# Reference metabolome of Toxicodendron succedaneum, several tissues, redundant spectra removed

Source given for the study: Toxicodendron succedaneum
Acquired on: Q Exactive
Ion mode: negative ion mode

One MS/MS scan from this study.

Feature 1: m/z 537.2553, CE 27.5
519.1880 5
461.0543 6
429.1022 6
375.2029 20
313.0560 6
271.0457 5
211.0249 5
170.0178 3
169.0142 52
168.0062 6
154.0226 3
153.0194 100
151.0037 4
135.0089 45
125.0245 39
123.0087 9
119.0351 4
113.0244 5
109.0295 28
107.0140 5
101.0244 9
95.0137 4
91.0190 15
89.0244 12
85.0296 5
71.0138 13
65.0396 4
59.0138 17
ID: Best ion formula, uncertain: C24H41O13-.
Fragment ions: 59.0138 = C2H3O2-; 71.0138 = C3H3O2-; 85.0296 = C4H5O2-; 89.0244 = C3H5O3-; 101.0244 = C4H5O3-; 109.0295 = C6H5O2-; 113.0244 = C5H5O3-; 125.0245 = C6H5O3-; 153.0194 = C7H5O4-; 169.0142 = C7H5O5-; 211.0249 = C9H7O6-; 271.0457 = C11H11O8-; 375.2029 = C18H31O8-
